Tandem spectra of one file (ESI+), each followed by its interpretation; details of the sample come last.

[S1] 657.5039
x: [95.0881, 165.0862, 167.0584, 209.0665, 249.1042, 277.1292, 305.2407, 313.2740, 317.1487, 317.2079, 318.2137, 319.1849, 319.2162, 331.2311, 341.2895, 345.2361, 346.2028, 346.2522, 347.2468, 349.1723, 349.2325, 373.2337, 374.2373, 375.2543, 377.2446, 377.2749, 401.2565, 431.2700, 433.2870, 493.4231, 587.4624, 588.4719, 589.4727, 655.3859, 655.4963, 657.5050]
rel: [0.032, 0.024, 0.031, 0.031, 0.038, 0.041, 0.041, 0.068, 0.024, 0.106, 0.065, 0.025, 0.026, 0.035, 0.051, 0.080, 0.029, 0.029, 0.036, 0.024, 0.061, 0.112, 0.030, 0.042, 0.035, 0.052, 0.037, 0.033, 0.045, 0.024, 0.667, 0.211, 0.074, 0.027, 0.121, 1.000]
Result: Ion formula probably C39H70NaO6+. A better scan would help confirm this. Confidence 0.80. tR 9.5 min.
Peak formulas, by exact mass: m/z 313.2740 C19H37O3+ | m/z 345.2361 C20H34NaO3+ | m/z 349.2325 C19H34NaO4+ | m/z 373.2337 C21H34NaO4+ | m/z 375.2543 C23H35O4+ | m/z 657.5050 C39H70NaO6+ precursor

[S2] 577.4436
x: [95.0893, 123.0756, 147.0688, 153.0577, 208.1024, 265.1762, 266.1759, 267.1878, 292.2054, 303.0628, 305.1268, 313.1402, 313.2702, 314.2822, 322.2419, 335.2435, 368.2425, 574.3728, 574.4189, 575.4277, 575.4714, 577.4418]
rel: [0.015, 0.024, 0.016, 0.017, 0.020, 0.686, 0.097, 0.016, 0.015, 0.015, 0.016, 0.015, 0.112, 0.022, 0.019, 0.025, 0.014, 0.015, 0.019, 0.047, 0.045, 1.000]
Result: Ion formula probably C35H61O6+. A better scan would help confirm this. tR 9.2 min.

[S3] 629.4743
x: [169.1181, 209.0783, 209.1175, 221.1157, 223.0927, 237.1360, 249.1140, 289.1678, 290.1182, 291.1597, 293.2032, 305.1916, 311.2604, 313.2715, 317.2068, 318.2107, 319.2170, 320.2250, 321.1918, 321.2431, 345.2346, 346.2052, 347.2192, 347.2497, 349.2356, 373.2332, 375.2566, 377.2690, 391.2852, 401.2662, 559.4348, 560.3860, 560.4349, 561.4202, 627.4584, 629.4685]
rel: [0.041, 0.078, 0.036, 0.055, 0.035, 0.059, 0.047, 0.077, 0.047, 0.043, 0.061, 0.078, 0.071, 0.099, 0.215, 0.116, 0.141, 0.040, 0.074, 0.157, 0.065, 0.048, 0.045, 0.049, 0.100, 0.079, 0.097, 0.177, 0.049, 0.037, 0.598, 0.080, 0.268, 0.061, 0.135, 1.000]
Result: Ion formula probably C37H66NaO6+. tR 9.2 min.
Peak formulas, by exact mass: m/z 169.1181 C8H18NaO2+ | m/z 209.0783 C9H14NaO4+ | m/z 209.1175 C12H17O3+ | m/z 223.0927 C10H16NaO4+ | m/z 249.1140 C14H17O4+ | m/z 291.1597 C17H23O4+ | m/z 305.1916 C22H25O+ | m/z 311.2604 C19H35O3+ | m/z 313.2715 C19H37O3+ | m/z 317.2068 C18H30NaO3+ | m/z 321.2431 C20H33O3+ | m/z 373.2332 C21H34NaO4+ | m/z 391.2852 C24H39O4+ | m/z 401.2662 C23H38NaO4+ | m/z 629.4685 C37H66NaO6+ precursor

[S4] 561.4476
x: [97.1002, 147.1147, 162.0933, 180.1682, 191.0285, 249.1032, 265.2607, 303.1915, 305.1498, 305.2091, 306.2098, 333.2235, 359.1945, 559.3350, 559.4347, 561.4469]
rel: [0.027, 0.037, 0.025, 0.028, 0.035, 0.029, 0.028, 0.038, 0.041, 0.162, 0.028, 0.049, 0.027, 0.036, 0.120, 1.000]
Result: Ion formula probably C33H62NaO5+. A better scan would help confirm this. tR 9.4 min.

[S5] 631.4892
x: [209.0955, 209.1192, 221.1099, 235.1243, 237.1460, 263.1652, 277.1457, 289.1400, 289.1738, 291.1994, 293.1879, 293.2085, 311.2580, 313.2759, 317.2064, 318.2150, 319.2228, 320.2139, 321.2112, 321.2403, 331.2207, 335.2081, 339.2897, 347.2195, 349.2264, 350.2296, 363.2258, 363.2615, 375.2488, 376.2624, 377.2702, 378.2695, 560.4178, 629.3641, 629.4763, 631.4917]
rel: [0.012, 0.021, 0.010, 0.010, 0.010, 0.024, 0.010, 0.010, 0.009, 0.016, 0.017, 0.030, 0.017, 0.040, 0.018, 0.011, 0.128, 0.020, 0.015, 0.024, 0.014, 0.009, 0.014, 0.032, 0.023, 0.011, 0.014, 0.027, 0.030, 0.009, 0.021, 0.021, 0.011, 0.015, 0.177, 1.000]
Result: Composition C37H68NaO6+; not identified further. Class: Glycerolipids. A better scan would help confirm this. Confidence 0.97. tR 9.3 min.
Peak formulas, by exact mass: m/z 209.0955 C15H13O+ | m/z 263.1652 C16H23O3+ | m/z 277.1457 C16H21O4+ | m/z 289.1400 C15H22NaO4+ | m/z 313.2759 C19H37O3+ | m/z 317.2064 C18H30NaO3+ | m/z 319.2228 C18H32NaO3+ | m/z 331.2207 C19H32NaO3+ | m/z 375.2488 C21H36NaO4+ | m/z 377.2702 C23H37O4+ | m/z 631.4917 C37H68NaO6+ precursor

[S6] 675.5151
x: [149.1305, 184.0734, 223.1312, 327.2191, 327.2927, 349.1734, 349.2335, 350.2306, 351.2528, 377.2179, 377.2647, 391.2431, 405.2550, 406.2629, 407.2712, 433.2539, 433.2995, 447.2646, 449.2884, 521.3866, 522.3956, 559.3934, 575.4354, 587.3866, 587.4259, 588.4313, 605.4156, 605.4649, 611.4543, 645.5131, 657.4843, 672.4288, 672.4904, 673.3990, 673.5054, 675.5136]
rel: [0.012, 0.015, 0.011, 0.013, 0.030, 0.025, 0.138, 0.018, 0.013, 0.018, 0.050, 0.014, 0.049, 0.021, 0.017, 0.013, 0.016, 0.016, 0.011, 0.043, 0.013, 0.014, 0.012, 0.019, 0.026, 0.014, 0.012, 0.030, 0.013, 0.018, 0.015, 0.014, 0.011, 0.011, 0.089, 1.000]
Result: Ion formula probably C39H72NaO7+. Another ion of the same compound would help confirm this. Confidence 0.75. tR 9.2 min.
Peak formulas, by exact mass: m/z 327.2191 C18H31O5+ | m/z 391.2431 C21H36NaO5+ | m/z 433.2539 C23H38NaO6+ | m/z 449.2884 C24H42NaO6+ | m/z 521.3866 C31H53O6+ (loss of C8H19NaO) | m/z 559.3934 C32H56NaO6+ (loss of C7H16O) | m/z 587.4259 C34H60NaO6+ (loss of C5H12O) | m/z 675.5136 C39H72NaO7+ precursor

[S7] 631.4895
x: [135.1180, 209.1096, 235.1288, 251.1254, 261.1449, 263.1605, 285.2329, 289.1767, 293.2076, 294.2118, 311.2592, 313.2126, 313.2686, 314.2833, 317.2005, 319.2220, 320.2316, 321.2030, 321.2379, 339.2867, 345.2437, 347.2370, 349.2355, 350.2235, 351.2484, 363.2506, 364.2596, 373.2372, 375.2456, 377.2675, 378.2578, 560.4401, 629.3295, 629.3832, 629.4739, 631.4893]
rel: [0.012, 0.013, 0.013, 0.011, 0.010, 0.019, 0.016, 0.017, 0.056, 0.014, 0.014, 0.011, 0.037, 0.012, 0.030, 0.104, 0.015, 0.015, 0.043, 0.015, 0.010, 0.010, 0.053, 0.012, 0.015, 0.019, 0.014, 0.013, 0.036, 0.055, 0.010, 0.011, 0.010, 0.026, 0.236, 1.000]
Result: Ion formula probably C37H68NaO6+. tR 9.2 min.

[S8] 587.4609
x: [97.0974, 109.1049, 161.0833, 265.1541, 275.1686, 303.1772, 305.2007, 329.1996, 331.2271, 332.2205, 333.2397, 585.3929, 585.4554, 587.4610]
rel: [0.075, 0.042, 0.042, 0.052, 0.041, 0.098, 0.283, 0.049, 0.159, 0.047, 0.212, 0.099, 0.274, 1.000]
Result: Ion formula probably C35H64NaO5+. A better scan would help confirm this. tR 9.5 min.

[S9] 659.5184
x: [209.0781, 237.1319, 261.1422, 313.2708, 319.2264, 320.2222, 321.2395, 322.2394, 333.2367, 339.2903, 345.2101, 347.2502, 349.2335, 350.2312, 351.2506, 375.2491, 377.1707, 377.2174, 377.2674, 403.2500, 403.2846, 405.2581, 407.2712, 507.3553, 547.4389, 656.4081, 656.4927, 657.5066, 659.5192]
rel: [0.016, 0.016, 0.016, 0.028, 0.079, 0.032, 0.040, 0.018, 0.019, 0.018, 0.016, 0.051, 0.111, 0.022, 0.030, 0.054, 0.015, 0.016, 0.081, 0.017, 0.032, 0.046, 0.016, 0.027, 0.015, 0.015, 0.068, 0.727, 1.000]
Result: Composition C39H72NaO6+; not identified further. tR 9.3 min.

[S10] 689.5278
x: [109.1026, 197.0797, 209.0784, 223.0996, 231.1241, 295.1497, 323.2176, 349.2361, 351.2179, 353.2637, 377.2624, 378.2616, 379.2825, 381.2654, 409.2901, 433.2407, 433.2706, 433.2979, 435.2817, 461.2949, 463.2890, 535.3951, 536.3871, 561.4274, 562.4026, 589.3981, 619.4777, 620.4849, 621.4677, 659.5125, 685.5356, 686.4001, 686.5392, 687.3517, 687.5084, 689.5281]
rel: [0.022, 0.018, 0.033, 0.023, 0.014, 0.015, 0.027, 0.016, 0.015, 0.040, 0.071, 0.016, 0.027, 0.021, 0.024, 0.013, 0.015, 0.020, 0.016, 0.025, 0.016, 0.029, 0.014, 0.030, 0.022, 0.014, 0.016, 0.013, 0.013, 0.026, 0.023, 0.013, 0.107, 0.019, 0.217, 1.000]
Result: Ion formula probably C40H74NaO7+. A better scan would help confirm this. tR 9.4 min.

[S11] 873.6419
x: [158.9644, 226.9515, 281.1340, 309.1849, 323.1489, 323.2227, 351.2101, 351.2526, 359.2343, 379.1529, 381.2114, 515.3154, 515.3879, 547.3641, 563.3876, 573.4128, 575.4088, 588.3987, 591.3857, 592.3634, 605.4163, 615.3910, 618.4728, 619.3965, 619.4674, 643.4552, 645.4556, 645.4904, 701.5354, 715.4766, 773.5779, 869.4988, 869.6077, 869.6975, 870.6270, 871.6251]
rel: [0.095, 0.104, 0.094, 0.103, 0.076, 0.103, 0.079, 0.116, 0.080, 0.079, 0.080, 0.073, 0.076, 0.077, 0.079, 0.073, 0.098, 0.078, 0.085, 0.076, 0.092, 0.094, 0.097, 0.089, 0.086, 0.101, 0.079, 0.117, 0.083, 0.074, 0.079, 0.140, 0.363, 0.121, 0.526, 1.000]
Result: Ion formula probably C52H89O10+. tR 9.5 min.

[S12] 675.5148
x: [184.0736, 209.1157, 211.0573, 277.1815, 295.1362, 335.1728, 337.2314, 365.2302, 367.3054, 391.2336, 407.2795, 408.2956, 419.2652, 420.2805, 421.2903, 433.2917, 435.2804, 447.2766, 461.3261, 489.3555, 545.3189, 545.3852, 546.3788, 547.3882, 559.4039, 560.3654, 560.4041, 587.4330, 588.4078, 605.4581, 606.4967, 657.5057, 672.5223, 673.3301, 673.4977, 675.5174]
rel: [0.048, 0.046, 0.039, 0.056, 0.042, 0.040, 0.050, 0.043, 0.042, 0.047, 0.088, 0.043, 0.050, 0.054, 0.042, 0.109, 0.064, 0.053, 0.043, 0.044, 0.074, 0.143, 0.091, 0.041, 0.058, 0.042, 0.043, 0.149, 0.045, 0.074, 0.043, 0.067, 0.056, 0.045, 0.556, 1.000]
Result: Ion formula probably C39H72NaO7+. Another ion of the same compound would help confirm this. tR 9.1 min.

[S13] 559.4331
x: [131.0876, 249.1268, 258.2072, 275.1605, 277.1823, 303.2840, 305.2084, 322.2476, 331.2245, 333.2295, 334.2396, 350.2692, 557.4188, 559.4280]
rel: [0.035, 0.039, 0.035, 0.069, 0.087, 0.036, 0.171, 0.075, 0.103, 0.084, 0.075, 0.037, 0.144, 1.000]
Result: Ion formula probably C33H60NaO5+. A better scan would help confirm this. tR 9.1 min.

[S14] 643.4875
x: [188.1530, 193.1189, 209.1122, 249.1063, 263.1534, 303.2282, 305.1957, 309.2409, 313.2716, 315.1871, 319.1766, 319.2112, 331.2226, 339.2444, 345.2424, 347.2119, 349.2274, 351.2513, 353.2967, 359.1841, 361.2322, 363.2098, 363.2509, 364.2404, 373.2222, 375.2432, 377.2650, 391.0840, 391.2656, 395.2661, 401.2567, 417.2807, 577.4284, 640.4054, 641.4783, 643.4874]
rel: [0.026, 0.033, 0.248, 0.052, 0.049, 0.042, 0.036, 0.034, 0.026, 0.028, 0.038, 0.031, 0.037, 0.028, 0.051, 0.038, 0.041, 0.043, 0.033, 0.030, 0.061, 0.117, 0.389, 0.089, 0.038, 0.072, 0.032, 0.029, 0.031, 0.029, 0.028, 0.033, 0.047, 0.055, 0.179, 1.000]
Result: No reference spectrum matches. Formula candidates: C35H67N2O8+, score 0.12. tR 9.1 min.

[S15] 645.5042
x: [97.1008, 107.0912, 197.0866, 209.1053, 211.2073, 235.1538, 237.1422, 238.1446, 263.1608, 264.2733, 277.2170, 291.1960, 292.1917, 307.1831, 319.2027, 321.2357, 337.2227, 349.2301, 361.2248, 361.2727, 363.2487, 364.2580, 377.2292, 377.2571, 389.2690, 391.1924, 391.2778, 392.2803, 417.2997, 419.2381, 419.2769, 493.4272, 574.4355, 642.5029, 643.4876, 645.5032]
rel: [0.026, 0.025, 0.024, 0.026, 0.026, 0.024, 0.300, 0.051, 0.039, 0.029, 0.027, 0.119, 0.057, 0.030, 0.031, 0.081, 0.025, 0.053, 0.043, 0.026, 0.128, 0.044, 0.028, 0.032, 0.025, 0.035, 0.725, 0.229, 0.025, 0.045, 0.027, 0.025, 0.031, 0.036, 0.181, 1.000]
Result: Ion formula probably C38H70NaO6+. A better scan would help confirm this. Confidence 0.75. tR 9.4 min.
Peak formulas, by exact mass: m/z 263.1608 C14H24NaO3+ | m/z 291.1960 C18H27O3+ | m/z 363.2487 C20H36NaO4+ | m/z 391.2778 C22H40NaO4+ | m/z 419.2381 C22H36NaO6+ | m/z 645.5032 C38H70NaO6+ precursor

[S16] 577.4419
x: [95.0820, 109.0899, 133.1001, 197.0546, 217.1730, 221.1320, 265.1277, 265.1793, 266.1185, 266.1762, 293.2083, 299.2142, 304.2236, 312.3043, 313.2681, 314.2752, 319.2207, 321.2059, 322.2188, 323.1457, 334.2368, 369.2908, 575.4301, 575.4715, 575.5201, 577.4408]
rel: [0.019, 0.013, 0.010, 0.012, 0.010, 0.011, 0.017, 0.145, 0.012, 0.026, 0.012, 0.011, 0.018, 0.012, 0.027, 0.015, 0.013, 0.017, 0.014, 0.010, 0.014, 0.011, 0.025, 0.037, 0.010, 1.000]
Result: Ion formula probably C33H62NaO6+. Confidence 0.53. tR 9.2 min.
Peak formulas, by exact mass: m/z 221.1320 C17H17+ | m/z 319.2207 C18H32NaO3+ | m/z 321.2059 C17H30NaO4+ | m/z 323.1457 C15H24NaO6+ | m/z 577.4408 C33H62NaO6+ precursor

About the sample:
Source given for the study: animalia
Instrument: maXis
Preparation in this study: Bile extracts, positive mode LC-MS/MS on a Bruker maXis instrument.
Method: positive mode LC-MS/MS, maXis
Material: bile
Study: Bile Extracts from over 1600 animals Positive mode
